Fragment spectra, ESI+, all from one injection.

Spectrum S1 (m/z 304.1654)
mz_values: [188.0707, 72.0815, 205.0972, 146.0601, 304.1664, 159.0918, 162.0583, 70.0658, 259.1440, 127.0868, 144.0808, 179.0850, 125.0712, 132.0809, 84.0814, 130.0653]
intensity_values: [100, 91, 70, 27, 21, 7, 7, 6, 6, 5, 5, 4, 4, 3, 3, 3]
label: ["C11H10NO2+", "C4H10N+", "C11H13N2O2+", "C9H8NO+", "C16H22N3O3+ precursor", "C10H11N2+", null, "C4H8N+", "C15H19N2O2+", "C6H11N2O+", "C10H10N+", "C14H11+", null, null, null, null]
Result: Likely Val-trp, CC(C)C(N)C(=O)NC(Cc1c[nH]c2ccccc12)C(=O)O or a close isomer (C16H21N3O3, [M+H]+). Likely class: Carboxylic acids and derivatives. Retention 475 s.
Possible structures for C16H21N3O3 [M+H]+ (probability): 0.87 Val-trp, CC(C)C(N)C(=O)NC(Cc1c[nH]c2ccccc12)C(=O)O | 0.13 other

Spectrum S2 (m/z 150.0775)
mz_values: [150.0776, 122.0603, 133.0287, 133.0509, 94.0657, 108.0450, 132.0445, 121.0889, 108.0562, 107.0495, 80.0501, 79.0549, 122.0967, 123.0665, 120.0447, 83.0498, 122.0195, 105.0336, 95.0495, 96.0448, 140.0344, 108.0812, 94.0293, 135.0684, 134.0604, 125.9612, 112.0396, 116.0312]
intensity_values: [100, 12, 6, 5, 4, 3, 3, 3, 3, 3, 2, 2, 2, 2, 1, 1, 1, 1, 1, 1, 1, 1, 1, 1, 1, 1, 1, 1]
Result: Ion C6H8N5+, likely [M+H]+ of C6H7N5; structure open. Retention 476 s.

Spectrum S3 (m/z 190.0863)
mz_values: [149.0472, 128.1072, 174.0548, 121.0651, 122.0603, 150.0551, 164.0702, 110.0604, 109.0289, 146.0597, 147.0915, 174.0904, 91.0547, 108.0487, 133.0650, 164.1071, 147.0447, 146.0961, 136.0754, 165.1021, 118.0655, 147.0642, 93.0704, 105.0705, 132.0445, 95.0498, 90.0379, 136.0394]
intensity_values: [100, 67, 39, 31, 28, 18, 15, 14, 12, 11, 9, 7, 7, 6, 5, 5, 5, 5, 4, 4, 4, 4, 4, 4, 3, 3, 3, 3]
label: ["C8H7NO2+•", null, "C10H8NO2+", "C8H9O+", "C7H8NO+", "C8H8NO2+", "C9H10NO2+", "C6H8NO+", "C6H5O2+", "C9H8NO+", null, null, "C7H7+", null, "C9H9O+", null, "C9H7O2+", "C10H12N+", "C8H10NO+", null, null, null, null, null, null, null, null, null]
Result: Ion formula probably C11H12NO2+. Retention 476 s.

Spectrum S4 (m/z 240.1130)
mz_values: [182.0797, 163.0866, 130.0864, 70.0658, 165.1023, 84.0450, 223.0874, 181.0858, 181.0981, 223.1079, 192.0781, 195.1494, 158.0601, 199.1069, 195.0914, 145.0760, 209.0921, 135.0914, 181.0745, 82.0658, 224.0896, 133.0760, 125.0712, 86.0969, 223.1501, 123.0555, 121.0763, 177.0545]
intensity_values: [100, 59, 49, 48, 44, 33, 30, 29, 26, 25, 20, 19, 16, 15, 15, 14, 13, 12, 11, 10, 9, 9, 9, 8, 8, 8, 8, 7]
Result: Ion formula probably C14H14N3O+. This ion alone may not settle the call. Much of the strong signal is not assigned to this ion. Retention 477 s.

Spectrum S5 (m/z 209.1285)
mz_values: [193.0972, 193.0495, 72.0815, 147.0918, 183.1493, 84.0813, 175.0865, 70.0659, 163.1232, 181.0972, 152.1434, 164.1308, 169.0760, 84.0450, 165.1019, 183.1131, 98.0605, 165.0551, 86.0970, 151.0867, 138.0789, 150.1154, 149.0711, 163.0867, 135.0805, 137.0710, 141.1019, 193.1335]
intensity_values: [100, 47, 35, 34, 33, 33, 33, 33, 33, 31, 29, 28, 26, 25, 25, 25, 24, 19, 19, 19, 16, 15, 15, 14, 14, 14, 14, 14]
label: ["C10H13N2O2+", null, "C4H10N+", "C9H11N2+", null, "C5H10N+", "C10H11N2O+", "C4H8N+", "C10H15N2+", "C9H13N2O2+", null, "C10H16N2+•", null, "C4H6NO+", "C9H13N2O+", "C9H15N2O2+", "C5H8NO+", null, "C5H12N+", "C8H11N2O+", "C7H10N2O+•", "C9H14N2+•", "C8H9N2O+", "C9H11N2O+", "C9H11O+", "C7H9N2O+", "C7H13N2O+", null]
Result: Ion formula probably C11H17N2O2+. Retention 478 s.

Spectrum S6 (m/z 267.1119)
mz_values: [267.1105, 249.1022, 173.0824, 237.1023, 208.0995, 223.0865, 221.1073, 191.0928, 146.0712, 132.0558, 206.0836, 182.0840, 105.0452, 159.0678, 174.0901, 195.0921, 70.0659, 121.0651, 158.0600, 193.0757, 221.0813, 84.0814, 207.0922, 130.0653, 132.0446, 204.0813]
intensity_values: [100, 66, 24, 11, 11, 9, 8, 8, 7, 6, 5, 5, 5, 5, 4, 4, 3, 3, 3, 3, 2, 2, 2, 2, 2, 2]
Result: Probably not a sample metabolite as such: calcium adduct ion, CaC10H19N4O2+. Retention 479 s.

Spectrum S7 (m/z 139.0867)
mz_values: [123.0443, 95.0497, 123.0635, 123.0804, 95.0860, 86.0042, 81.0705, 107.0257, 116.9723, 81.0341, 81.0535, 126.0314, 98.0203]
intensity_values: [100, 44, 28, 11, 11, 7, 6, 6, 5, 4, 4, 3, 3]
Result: Ion formula probably C7H11N2O+. Much of the strong signal is not assigned to this ion. Retention 480 s.

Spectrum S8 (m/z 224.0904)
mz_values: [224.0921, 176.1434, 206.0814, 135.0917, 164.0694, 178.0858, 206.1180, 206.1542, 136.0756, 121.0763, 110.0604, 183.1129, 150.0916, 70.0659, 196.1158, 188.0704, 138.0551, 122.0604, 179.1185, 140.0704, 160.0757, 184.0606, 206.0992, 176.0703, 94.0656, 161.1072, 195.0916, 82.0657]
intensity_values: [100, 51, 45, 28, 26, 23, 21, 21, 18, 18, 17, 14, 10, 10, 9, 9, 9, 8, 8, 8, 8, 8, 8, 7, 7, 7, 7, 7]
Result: The ion is C11H14NO4+. Retention 481 s.

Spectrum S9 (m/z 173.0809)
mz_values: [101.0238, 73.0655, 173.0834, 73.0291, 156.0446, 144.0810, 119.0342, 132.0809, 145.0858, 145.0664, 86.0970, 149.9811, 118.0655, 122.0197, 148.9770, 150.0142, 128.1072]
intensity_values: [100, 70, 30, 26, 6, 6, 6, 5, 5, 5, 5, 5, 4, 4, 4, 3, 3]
label: ["C4H5O3+", "C4H9O+", null, "C3H5O2+", null, null, "C4H7O4+", null, "C7H13O3+", null, null, null, null, null, null, null, null]
Result: The ion is C8H13O4+. This scan alone may not settle the call. Retention 481 s.

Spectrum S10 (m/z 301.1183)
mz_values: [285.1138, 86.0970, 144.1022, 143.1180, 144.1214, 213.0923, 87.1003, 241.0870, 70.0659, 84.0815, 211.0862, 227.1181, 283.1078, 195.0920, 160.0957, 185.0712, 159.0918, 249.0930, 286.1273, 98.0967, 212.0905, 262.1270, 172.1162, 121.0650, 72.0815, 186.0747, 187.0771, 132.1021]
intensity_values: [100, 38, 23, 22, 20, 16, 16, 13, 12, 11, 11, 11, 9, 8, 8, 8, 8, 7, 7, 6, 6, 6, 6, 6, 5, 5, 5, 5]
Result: The ion is C16H17N2O4+. This scan alone may not settle the call. Retention 482 s.

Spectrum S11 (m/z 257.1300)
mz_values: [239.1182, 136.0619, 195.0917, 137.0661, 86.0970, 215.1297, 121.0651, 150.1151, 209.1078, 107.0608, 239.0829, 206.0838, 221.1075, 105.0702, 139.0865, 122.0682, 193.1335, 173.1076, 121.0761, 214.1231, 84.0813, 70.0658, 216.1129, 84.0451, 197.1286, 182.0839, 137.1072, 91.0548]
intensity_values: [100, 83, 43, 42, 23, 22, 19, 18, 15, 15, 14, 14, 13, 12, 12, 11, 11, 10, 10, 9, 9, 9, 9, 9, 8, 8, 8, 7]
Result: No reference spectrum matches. No formula scored well. By mass alone: 173.1076 C11H13N2+, 139.0865 C7H11N2O+, 137.1072 C8H13N2+, 136.0619 C5H6N5+, 121.0761 C7H9N2+, 121.0651 C8H9O+, 107.0608 C6H7N2+, 105.0702 C8H9+, 91.0548 C7H7+, 86.0970 C5H12N+, 84.0813 C5H10N+, 84.0451 C4H6NO+, 70.0658 C4H8N+. Often a marker: 136.0619 (protonated adenine), 86.0970 (leucine or isoleucine immonium); isomers are possible. Retention 483 s.

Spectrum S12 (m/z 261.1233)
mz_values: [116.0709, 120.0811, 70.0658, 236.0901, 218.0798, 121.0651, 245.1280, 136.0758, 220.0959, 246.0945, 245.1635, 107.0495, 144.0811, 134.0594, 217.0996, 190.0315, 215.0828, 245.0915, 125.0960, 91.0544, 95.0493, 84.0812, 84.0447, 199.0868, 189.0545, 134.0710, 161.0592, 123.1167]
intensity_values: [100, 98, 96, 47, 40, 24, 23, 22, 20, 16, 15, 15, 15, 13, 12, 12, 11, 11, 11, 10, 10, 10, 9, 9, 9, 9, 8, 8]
label: ["C5H10NO2+", "C8H10N+", "C4H8N+", null, null, "C8H9O+", null, "C8H10NO+", null, null, null, "C7H7O+", "C10H10N+", "C8H8NO+", null, null, "C12H11N2O2+", "C13H13N2O3+", "C8H13O+", "C7H7+", "C6H7O+", "C5H10N+", "C4H6NO+", "C12H11N2O+", "C11H9O3+", null, "C10H9O2+", null]
Result: Ion C14H17N2O3+, likely [M+H]+ of C14H16N2O3; structure open. Retention 483 s.

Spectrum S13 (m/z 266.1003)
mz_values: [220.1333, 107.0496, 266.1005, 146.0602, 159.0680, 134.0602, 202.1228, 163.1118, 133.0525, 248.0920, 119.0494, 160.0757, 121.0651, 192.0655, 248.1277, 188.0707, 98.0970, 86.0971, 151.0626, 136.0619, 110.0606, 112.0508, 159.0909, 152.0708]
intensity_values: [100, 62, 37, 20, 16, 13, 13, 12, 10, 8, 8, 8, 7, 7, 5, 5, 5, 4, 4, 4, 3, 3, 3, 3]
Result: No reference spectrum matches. No formula scored well. By mass alone: 121.0651 C8H9O+, 107.0496 C7H7O+. Retention 484 s.

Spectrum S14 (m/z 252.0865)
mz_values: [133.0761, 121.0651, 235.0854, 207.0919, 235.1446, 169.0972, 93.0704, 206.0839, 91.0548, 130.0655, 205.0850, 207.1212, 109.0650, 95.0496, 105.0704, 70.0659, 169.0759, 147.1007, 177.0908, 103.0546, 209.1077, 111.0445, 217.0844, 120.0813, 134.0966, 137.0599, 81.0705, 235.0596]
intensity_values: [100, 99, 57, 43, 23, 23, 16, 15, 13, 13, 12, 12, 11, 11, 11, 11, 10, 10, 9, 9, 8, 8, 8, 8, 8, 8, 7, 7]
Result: Ion formula probably C12H14NO5+. Retention 485 s.

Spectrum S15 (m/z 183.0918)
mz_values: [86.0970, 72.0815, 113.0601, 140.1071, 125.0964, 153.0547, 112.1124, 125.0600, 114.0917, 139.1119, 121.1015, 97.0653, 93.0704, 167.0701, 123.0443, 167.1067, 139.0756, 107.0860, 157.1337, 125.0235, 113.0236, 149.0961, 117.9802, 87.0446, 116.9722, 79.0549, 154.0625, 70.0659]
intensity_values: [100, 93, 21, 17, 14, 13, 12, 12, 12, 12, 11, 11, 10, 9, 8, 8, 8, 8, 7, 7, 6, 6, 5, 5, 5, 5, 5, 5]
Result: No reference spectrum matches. No formula scored well. By mass alone: 86.0970 C5H12N+, 72.0815 C4H10N+. Often a marker: 86.0970 (leucine or isoleucine immonium); isomers are possible. Retention 486 s.

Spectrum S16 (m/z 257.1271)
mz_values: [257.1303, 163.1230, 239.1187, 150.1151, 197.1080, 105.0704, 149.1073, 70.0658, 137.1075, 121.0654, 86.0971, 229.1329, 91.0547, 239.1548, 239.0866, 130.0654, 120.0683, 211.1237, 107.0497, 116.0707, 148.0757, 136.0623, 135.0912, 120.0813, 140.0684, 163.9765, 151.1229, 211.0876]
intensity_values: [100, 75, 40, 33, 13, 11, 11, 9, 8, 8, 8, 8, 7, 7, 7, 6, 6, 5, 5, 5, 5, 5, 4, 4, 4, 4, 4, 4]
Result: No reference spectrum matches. No formula scored well. By mass alone: 163.1230 C10H15N2+, 151.1229 C9H15N2+, 149.1073 C9H13N2+, 137.1075 C8H13N2+, 136.0623 C5H6N5+, 130.0654 C9H8N+, 121.0654 C8H9O+, 120.0813 C8H10N+, 116.0707 C5H10NO2+, 107.0497 C7H7O+, 105.0704 C8H9+, 91.0547 C7H7+, 86.0971 C5H12N+, 70.0658 C4H8N+. Retention 486 s.

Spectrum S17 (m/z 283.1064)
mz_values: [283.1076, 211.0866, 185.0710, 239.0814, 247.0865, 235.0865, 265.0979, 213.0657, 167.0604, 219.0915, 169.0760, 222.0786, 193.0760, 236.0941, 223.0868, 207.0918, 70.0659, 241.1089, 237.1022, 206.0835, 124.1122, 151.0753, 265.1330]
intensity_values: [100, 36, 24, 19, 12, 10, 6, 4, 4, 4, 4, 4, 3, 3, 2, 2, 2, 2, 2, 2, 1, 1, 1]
label: ["C16H15N2O3+ precursor", "C13H11N2O+", "C11H9N2O+", "C14H11N2O2+", "C16H11N2O+", "C15H11N2O+", "C16H13N2O2+", "C12H9N2O2+", "C11H7N2+", "C15H11N2+", "C11H9N2+", "C14H10N2O+•", "C13H9N2+", null, "C14H11N2O+", "C14H11N2+", "C4H8N+", null, "C15H13N2O+", null, null, null, null]
Result: Ion C16H15N2O3+, likely [M+H]+ of C16H14N2O3; structure open. Retention 487 s.

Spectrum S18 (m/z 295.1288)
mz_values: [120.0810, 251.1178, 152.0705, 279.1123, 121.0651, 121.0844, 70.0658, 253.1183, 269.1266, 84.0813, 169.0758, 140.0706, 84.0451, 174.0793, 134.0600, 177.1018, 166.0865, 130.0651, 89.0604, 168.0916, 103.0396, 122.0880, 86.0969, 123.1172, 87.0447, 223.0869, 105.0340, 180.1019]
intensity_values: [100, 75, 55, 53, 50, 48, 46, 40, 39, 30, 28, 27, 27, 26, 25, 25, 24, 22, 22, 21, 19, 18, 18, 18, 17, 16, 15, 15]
label: ["C8H10N+", null, "C8H10NO2+", null, "C8H9O+", null, "C4H8N+", "C12H17N2O4+", "C13H19NO5+•", "C5H10N+", "C11H9N2+", "C7H10NO2+", "C4H6NO+", "C10H10N2O+•", "C8H8NO+", "C10H13N2O+", "C9H12NO2+", "C9H8N+", "C4H9O2+", null, "C4H7O3+", null, "C5H12N+", "C9H15+", "C4H7O2+", "C14H11N2O+", "C7H5O+", "C10H14NO2+"]
Result: Ion C14H19N2O5+, likely [M+H]+ of C14H18N2O5; structure open. Likely class: Carboxylic acids and derivatives. Retention 488 s.
Possible structures for C14H18N2O5 [M+H]+ (probability): 0.10 Glutamylphenylalanine, NC(CCC(=O)NC(Cc1ccccc1)C(=O)O)C(=O)O | 0.07 CC(=O)NC(CO)C(=O)NC(Cc1ccccc1)C(=O)O | 0.83 other

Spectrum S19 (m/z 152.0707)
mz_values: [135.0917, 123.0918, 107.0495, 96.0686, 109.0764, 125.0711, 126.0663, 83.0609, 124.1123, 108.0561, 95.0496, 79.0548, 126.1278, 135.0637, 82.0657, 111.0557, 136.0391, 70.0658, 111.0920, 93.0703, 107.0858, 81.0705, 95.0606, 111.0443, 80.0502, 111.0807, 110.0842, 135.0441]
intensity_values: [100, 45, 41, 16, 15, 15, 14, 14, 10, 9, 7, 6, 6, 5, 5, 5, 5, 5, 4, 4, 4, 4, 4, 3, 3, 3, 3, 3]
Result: The ion is C8H10NO2+. Much of the strong signal is not assigned to this ion. Retention 488 s.

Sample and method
MS platform: Q Exactive
Preparation in this study: Agar plate cultures extracted with ethyl acetate, dried, redissolved in methanol; Vanquish UHPLC, C18 column, water/acetonitrile with formic acid gradient, Q Exactive Orbitrap, mixed polarity mode.
Medium: modified maltose-yeast extract-malt extract agar
Run type: medium control
Dataset: Metabolomics of plant pathogen Streptomyces sp. 11-1-2
Keywords: Streptomyces, Phytotoxin, Plant pathogen, metabolomics
Repository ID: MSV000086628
